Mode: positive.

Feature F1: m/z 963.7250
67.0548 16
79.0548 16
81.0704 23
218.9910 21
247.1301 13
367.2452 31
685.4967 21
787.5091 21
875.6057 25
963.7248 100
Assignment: Fragments with one fitting formula: 81.0704 C6H9+, 79.0548 C6H7+. RT 452 s.

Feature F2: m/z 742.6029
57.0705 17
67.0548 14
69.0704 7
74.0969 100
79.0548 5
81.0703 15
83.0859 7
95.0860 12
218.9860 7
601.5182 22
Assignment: Fragments with one fitting formula: 95.0860 C7H11+, 83.0859 C6H11+, 81.0703 C6H9+, 74.0969 C4H12N+, 69.0704 C5H9+, 67.0548 C5H7+. RT 359 s.

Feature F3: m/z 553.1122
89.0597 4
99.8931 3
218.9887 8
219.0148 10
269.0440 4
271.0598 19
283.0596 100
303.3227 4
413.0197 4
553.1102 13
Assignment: Best ion formula, uncertain: C31H21O10+. RT 287 s.
Annotated peaks: m/z 219.0148 C7H7O8+; m/z 271.0598 C15H11O5+; m/z 283.0596 C16H11O5+; m/z 553.1102 precursor
Structure candidates for C31H20O10 [M+H]+, most likely first: Isocryptomerin, COc1cc2oc(-c3ccc(O)cc3)cc(=O)c2c(O)c1Oc1ccc(-c2cc(=O)c3c(O)cc(O)cc3o2)cc1, p=0.10; Podocarpusflavone A, COc1ccc(-c2cc(=O)c3c(O)cc(O)c(-c4cc(-c5cc(=O)c6c(O)cc(O)cc6o5)ccc4O)c3o2)cc1, p=0.04; something else, p=0.86

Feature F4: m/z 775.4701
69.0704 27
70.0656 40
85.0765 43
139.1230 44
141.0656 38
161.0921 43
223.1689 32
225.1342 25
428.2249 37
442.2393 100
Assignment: Fragments with one fitting formula: 161.0921 C6H13N2O3+, 141.0656 C6H9N2O2+, 139.1230 C8H15N2+, 85.0765 C4H9N2+, 70.0656 C4H8N+, 69.0704 C5H9+. RT 327 s.

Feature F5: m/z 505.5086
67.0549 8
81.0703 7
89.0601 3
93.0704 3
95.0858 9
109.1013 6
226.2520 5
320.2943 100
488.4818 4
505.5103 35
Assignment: Tentative formulas, best first: C33H65N2O+ 0.91. The first would be C33H64N2O as [M+H]+. Assuming C33H65N2O+: fragments: 320.2943 C21H38NO+, 109.1013 C8H13+, 95.0858 C7H11+, 81.0703 C6H9+, 67.0549 C5H7+. RT 350 s.

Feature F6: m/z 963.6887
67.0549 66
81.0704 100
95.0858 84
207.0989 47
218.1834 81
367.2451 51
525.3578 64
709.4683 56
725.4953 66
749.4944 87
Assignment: Fragments with one fitting formula: 95.0858 C7H11+, 81.0704 C6H9+. RT 465 s.

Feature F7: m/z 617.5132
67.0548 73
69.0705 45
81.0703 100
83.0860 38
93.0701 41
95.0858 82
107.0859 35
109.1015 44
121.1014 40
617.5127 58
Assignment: Best ion formula, uncertain: C39H69O5+. RT 416 s.
Annotated peaks: m/z 67.0548 C5H7+; m/z 69.0705 C5H9+; m/z 81.0703 C6H9+; m/z 83.0860 C6H11+; m/z 93.0701 C7H9+; m/z 95.0858 C7H11+; m/z 107.0859 C8H11+; m/z 109.1015 C8H13+; m/z 121.1014 C9H13+; m/z 617.5127 precursor

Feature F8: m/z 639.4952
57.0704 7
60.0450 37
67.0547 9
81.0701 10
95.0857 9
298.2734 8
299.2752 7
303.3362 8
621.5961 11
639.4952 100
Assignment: Fragments with one fitting formula: 95.0857 C7H11+, 81.0701 C6H9+, 67.0547 C5H7+, 57.0704 C4H9+. RT 468 s.

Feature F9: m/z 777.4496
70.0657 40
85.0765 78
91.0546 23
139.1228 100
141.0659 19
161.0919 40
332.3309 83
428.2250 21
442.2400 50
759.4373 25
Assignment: Fragments with one fitting formula: 161.0919 C6H13N2O3+, 141.0659 C6H9N2O2+, 139.1228 C8H15N2+, 91.0546 C7H7+, 85.0765 C4H9N2+, 70.0657 C4H8N+. RT 321 s.

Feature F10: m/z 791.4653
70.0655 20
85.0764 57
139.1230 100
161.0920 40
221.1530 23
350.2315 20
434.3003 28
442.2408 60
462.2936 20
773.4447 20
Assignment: Best ion formula, uncertain: C38H63N8O10+. RT 283 s.
Annotated peaks: m/z 70.0655 C4H8N+; m/z 85.0764 C4H9N2+; m/z 139.1230 C8H15N2+; m/z 161.0920 C6H13N2O3+; m/z 350.2315 C18H30N4O3+•; m/z 462.2936 C20H40N5O7+

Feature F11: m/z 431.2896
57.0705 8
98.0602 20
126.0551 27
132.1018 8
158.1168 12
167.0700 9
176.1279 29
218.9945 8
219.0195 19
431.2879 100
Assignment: Tentative formulas, best first: C25H39N2O4+ 0.35. Fragments with one fitting formula: 132.1018 C6H14NO2+, 126.0551 C6H8NO2+, 98.0602 C5H8NO+. RT 375 s.

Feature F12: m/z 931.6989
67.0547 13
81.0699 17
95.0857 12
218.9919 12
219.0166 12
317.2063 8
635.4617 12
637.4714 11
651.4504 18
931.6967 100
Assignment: Fragments with one fitting formula: 95.0857 C7H11+, 81.0699 C6H9+, 67.0547 C5H7+. RT 461 s.

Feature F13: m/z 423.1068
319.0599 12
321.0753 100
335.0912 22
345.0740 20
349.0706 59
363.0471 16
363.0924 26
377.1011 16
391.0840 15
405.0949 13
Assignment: C23H19O8+; most likely C23H18O8 as [M+H]+. No structure assigned. RT 255 s.
Annotated peaks: m/z 319.0599 C19H11O5+; m/z 321.0753 C19H13O5+; m/z 335.0912 C20H15O5+; m/z 349.0706 C20H13O6+

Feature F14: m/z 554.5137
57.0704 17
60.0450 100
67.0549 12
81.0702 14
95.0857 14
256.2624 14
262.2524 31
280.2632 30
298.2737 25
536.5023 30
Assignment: Tentatively the lipid Cer 34:1;O3 (C34H67NO4, [M+H]+). RT 415 s.
Annotated peaks: m/z 57.0704 C4H9+; m/z 60.0450 C2H6NO+; m/z 67.0549 C5H7+; m/z 81.0702 C6H9+; m/z 95.0857 C7H11+; m/z 262.2524 C18H32N+; m/z 280.2632 C18H34NO+; m/z 298.2737 C18H36NO2+

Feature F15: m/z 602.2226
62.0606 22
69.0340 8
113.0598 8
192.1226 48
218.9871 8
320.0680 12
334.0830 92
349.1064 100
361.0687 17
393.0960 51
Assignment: C30H36NO12+; most likely C30H35NO12 as [M+H]+. No structure assigned. RT 255 s.

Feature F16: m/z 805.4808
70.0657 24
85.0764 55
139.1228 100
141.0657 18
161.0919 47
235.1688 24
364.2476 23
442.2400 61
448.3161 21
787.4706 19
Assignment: C39H65N8O10+; most likely C39H64N8O10 as [M+H]+. No structure assigned. RT 302 s.
Annotated peaks: m/z 70.0657 C4H8N+; m/z 85.0764 C4H9N2+; m/z 139.1228 C8H15N2+; m/z 141.0657 C6H9N2O2+; m/z 161.0919 C6H13N2O3+; m/z 235.1688 C15H23O2+; m/z 364.2476 C19H32N4O3+•; m/z 442.2400 C17H36N3O10+; m/z 787.4706 C39H63N8O9+

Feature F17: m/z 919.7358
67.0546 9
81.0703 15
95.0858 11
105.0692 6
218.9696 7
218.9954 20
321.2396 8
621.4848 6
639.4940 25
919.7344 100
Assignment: Best ion formula, uncertain: C57H100NaO7+. A better scan would help confirm this. RT 430 s.

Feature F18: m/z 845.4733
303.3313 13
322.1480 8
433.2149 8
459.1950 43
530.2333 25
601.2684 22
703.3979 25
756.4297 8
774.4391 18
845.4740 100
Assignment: Best ion formula, uncertain: C39H66N8NaO11+. RT 300 s.
Annotated peaks: m/z 601.2684 C22H40N7NaO11+•; m/z 845.4740 precursor
Structure candidates for C39H66N8O11 [M+Na]+, most likely first: CCC(C)CC1CCC(O)(C(C)(O)C(=O)NC2C(=O)N3NCCCC3C(=O)N3NCCCC3C(=O)NCC(=O)N(C)CC(=O)N(C)CC(=O)OC2C(C)C)OC1CC, p=0.18; something else, p=0.82

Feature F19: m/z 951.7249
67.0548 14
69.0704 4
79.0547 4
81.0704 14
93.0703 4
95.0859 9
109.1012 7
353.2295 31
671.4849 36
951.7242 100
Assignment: Best ion formula, uncertain: C57H100NaO9+. RT 443 s.
Annotated peaks: m/z 67.0548 C5H7+; m/z 69.0704 C5H9+; m/z 79.0547 C6H7+; m/z 81.0704 C6H9+; m/z 93.0703 C7H9+; m/z 95.0859 C7H11+; m/z 109.1012 C8H13+; m/z 353.2295 C18H34NaO5+; m/z 671.4849 C39H68NaO7+; m/z 951.7242 precursor

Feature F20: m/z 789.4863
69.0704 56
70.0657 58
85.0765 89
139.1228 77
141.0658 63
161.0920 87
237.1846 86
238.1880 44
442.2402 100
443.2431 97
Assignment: Fragments with one fitting formula: 161.0920 C6H13N2O3+, 141.0658 C6H9N2O2+, 139.1228 C8H15N2+, 85.0765 C4H9N2+, 70.0657 C4H8N+, 69.0704 C5H9+. RT 340 s.

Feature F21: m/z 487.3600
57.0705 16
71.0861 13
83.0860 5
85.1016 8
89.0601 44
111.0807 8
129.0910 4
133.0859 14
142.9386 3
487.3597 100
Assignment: C25H52NaO7+; most likely C25H52O7 as [M+Na]+. No structure assigned. Likely class: Organooxygen compounds. Another ion of the same compound would help confirm this. RT 354 s.
Annotated peaks: m/z 57.0705 C4H9+; m/z 71.0861 C5H11+; m/z 83.0860 C6H11+; m/z 85.1016 C6H13+; m/z 111.0807 C7H11O+; m/z 129.0910 C7H13O2+; m/z 487.3597 precursor

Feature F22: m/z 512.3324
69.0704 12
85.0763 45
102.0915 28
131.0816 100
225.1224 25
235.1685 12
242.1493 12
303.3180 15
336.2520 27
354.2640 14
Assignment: Fragments with one fitting formula: 131.0816 C5H11N2O2+, 102.0915 C5H12NO+, 85.0763 C4H9N2+, 69.0704 C5H9+. RT 325 s.

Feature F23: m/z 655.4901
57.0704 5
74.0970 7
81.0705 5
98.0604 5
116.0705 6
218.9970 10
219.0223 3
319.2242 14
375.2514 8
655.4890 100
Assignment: Best ion formula, uncertain: C39H68NaO6+. RT 401 s.
Annotated peaks: m/z 57.0704 C4H9+; m/z 81.0705 C6H9+; m/z 319.2242 C18H32NaO3+; m/z 375.2514 C21H36NaO4+; m/z 655.4890 precursor

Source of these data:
Species: Streptomyces sp.
Acquired on: Q Exactive HF
Study design: Non-targeted metabolomics of extracts from Streptomyces isolates, intended for natural product discovery in a teaching class. Extracts of several isolates are compared with a media blank and a QC mix.
Method: high mass range acquisition
Title: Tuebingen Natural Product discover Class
